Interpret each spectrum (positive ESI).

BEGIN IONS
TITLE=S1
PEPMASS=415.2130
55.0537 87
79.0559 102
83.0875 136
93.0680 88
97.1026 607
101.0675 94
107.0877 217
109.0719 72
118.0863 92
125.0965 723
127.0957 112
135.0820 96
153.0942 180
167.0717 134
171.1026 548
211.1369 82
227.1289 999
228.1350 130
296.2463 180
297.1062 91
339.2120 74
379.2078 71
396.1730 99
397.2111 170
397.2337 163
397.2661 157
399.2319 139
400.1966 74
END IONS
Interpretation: Best ion formula, uncertain: C24H31O6+. Retention time: 4.6 min.

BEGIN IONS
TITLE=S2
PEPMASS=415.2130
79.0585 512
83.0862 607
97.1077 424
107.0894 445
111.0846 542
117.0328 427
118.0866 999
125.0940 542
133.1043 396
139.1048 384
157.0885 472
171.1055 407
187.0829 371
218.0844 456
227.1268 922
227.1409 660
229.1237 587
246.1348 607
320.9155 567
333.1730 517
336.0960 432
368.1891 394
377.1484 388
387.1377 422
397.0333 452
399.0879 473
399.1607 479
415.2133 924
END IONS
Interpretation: Best ion formula, uncertain: C24H31O6+. This scan alone may not settle the call. Retention time: 4.6 min.

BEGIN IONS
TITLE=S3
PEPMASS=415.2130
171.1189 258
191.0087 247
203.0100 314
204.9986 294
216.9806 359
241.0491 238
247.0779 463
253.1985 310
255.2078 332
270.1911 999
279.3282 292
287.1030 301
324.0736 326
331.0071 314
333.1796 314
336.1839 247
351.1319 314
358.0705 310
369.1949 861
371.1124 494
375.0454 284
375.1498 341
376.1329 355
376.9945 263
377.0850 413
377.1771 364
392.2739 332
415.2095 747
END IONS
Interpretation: Best ion formula, uncertain: C24H31O6+. This scan alone may not settle the call. Some main peaks are unassigned, so the spectrum may be mixed. Retention time: 4.7 min.

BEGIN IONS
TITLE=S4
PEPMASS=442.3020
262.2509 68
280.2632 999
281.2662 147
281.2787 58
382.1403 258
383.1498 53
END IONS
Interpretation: Ranked ion formulas (unconfirmed): C20H44NO9+ (score 0.17, explains 40%). Retention time: 4.7 min.

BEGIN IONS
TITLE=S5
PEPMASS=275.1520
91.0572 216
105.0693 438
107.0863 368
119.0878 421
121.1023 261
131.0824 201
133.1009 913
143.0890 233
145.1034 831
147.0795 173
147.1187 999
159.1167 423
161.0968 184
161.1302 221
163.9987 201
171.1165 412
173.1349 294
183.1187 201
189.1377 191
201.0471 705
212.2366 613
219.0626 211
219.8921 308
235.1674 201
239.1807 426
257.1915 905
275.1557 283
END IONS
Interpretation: Small ions: 171.1165 C13H15+, 159.1167 C12H15+, 133.1009 C10H13+, 107.0863 C8H11+. Retention time: 4.7 min.

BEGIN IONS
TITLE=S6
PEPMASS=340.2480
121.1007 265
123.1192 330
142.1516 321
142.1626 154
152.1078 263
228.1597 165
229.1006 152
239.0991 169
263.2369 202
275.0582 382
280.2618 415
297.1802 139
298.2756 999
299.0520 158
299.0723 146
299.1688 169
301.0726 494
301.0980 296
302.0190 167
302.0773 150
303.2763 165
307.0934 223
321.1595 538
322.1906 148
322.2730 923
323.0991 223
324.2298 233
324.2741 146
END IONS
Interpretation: Best ion formula, uncertain: C19H34NO4+. This scan alone may not settle the call. Retention time: 4.7 min.

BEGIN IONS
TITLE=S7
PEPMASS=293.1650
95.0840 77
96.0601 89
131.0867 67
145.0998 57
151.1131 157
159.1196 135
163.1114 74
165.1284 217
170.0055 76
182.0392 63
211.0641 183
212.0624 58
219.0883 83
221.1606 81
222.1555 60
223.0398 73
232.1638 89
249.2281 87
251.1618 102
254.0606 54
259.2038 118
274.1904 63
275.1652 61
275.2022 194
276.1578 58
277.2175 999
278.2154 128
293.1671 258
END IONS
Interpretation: Small ions: 165.1284 C11H17O+. Retention time: 4.7 min.

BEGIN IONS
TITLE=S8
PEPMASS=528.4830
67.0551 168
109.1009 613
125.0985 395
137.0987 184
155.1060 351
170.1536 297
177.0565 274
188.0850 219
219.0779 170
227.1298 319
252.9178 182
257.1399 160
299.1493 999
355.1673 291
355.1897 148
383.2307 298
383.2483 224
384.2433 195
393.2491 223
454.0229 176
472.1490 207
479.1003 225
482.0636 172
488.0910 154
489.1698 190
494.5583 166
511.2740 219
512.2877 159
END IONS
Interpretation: Small ions: 109.1009 C8H13+, 67.0551 C5H7+. Retention time: 4.7 min.

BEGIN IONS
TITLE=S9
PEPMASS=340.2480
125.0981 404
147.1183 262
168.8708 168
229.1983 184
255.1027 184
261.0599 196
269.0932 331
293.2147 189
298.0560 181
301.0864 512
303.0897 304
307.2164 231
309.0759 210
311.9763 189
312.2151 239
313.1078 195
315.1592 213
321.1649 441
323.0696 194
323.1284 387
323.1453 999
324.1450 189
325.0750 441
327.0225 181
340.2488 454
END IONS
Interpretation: Best ion formula, uncertain: C19H34NO4+. This scan alone may not settle the call. Retention time: 4.8 min.

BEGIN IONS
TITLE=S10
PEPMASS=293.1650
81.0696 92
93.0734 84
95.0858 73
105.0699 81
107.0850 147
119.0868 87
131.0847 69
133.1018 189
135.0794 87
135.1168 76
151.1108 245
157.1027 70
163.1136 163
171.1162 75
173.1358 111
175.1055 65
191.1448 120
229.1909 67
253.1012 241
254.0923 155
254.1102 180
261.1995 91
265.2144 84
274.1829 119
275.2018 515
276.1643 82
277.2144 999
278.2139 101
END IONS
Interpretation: Small ions: 135.1168 C10H15+, 133.1018 C10H13+, 107.0850 C8H11+, 105.0699 C8H9+, 95.0858 C7H11+, 81.0696 C6H9+. Retention time: 4.8 min.

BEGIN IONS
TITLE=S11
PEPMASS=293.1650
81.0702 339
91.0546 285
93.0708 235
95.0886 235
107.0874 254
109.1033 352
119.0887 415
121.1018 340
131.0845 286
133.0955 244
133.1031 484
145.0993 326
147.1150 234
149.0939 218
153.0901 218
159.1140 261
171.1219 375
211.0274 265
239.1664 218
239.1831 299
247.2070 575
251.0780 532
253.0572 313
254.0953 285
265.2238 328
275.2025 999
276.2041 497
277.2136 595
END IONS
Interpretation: Small ions: 121.1018 C9H13+, 93.0708 C7H9+, 91.0546 C7H7+, 81.0702 C6H9+. Retention time: 4.8 min.

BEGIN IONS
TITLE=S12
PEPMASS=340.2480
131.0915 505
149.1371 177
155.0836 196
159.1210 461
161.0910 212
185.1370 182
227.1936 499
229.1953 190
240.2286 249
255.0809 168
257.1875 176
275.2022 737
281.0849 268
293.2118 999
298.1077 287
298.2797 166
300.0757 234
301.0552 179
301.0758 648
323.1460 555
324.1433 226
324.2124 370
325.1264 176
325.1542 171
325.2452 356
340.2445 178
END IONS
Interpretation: Best ion formula, uncertain: C19H34NO4+. Retention time: 4.8 min.

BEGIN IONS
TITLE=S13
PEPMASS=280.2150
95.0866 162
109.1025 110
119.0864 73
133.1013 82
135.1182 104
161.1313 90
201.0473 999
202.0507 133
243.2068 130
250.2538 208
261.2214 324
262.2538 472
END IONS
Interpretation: No confident match or formula. Retention time: 4.9 min.

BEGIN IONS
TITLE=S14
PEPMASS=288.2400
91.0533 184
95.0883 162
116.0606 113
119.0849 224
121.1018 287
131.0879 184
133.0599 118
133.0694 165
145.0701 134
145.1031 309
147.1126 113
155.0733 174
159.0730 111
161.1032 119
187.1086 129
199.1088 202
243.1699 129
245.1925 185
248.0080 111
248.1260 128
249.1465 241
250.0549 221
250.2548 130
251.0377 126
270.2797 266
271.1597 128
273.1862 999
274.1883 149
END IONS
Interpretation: Small ions: 147.1126 C6H15N2O2+, 121.1018 C9H13+. Retention time: 4.9 min.

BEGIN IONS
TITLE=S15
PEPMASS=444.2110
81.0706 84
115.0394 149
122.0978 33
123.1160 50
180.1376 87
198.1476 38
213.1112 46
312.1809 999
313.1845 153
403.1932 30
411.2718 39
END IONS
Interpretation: Small ions: 115.0394 C5H7O3+, 81.0706 C6H9+. Retention time: 4.9 min.

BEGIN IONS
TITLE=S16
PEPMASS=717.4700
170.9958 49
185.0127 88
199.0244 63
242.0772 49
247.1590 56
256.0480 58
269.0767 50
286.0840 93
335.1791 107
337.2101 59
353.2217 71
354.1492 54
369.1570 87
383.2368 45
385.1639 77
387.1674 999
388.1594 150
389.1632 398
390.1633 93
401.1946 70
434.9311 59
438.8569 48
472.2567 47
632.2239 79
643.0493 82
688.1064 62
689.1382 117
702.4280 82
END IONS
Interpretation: Ranked ion formulas (unconfirmed): C40H65N2O9+ (score 0.15, explains 71%). Retention time: 4.9 min.

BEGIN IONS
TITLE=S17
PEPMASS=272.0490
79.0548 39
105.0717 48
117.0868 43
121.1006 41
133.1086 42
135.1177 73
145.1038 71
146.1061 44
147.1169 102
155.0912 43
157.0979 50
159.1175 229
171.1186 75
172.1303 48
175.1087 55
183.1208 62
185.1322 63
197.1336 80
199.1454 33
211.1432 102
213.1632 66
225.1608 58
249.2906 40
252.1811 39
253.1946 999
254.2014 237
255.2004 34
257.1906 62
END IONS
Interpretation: Unknown. Retention time: 4.9 min.

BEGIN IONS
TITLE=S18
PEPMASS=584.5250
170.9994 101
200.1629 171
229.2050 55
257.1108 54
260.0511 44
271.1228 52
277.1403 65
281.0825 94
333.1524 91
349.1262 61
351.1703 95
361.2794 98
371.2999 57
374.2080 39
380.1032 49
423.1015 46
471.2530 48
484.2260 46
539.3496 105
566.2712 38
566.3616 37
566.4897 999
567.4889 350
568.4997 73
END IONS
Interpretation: Ranked ion formulas (unconfirmed): C35H70NO5+ (score 0.27, explains 33%). Retention time: 4.9 min.

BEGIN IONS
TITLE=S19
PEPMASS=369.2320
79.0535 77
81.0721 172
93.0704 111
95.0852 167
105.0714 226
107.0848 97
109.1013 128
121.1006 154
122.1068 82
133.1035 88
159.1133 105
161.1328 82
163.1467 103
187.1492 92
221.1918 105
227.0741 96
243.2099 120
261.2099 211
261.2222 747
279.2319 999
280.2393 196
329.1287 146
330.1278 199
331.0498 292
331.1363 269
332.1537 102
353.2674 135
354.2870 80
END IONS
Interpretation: Small ions: 161.1328 C12H17+, 159.1133 C7H15N2O2+, 109.1013 C8H13+, 95.0852 C7H11+, 93.0704 C7H9+. Retention time: 4.9 min.

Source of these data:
Organism or sample type: Lecanicillium psalliotae
Acquired on: Xevo TQ MS
This injection: strain: H35; medium: oats
Title: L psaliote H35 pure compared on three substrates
Keywords: Hyperparasite fungi
Repository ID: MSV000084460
